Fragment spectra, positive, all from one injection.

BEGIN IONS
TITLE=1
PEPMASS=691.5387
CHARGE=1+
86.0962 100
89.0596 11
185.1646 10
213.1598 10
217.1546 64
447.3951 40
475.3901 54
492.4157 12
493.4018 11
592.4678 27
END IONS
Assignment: Tentative formulas, best first: C37H76N2O7P+ (85% of fragment height). The first would be C37H75N2O7P as [M+H]+. Assuming C37H76N2O7P+: fragment formulas: 592.4678 C32H67NO6P+, 493.4018 C27H58O5P+, 492.4157 C27H59NO4P+, 475.3901 C27H56O4P+, 447.3951 C26H56O3P+, 217.1546 C10H21N2O3+, 213.1598 C11H21N2O2+, 185.1646 C10H21N2O+, 86.0962 C5H12N+. Observed at 3.9 min. CE 35.

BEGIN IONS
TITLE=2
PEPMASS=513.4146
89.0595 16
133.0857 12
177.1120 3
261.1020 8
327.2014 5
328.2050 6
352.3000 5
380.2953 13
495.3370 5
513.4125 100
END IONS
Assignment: Best ion formula, uncertain: C28H58NaO6+. This ion alone may not settle the call. The spectrum may be mixed. Observed at 4.0 min. CE 35.

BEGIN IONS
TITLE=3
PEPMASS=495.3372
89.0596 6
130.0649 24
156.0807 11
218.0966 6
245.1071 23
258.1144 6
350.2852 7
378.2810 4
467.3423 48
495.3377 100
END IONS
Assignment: Losses from the precursor: CO to 467.3423. By mass alone: 156.0807 C11H10N+, 130.0649 C9H8N+, 89.0596 C4H9O2+. Observed at 4.2 min. CE 35.

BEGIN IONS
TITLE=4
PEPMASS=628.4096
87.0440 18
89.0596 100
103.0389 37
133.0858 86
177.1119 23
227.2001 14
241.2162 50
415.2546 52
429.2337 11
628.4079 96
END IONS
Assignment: By mass alone: 103.0389 C4H7O3+, 89.0596 C4H9O2+, 87.0440 C4H7O2+. Observed at 3.9 min. CE 35.

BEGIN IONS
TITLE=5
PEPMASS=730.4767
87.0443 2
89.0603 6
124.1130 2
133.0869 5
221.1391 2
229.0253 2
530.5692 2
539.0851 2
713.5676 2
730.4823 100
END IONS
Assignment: By mass alone: 89.0603 C4H9O2+, 87.0443 C4H7O2+. The spectrum may be mixed. Observed at 3.9 min. CE 35.

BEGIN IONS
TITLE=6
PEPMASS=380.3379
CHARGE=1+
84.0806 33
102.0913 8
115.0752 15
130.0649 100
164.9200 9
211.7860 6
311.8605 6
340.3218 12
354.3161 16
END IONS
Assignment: By mass alone: 130.0649 C9H8N+, 115.0752 C6H11O2+, 102.0913 C5H12NO+, 84.0806 C5H10N+. Observed at 4.4 min. CE 35.

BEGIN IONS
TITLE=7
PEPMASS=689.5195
85.1010 4 C6H13+
87.0439 6 C4H7O2+
89.0595 29
117.0910 3 C6H13O2+
131.0702 2 C6H11O3+
133.0857 17
177.1121 10
221.1383 5
313.3097 2 C20H41O2+
689.5176 100 C36H74NaO10+ precursor
END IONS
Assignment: [M+Na]+ of C36H74O10; a weak lead is CCCCCCCCCCCCCCCCCCOCCOCCOCCOCCOCCOCCOCCOCCOCCO or something close to it. This ion alone may not settle the call. (p = 0.51) The spectrum may be mixed. Observed at 3.9 min. CE 35.

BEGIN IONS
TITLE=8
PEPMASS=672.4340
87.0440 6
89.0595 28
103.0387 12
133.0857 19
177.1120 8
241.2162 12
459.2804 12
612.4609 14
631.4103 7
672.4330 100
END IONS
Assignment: Tentative formulas, best first: C32H68NO9P2+ (78% of fragment height). By mass alone: 103.0387 C4H7O3+, 89.0595 C4H9O2+, 87.0440 C4H7O2+. The spectrum may be mixed. Observed at 3.9 min. CE 35.

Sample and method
Source: Homo sapiens
Mass spectrometer: Obitrap ID-X Tribrid
Study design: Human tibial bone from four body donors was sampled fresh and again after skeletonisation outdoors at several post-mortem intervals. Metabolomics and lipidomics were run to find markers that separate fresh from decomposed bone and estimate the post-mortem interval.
This injection: material: tibial bone; decomposition stage: Skeletonised; method: reversed-phase C18, positive ESI, lipidomics; time: 834 days post-mortem; clinical group: deceased body donor
Study: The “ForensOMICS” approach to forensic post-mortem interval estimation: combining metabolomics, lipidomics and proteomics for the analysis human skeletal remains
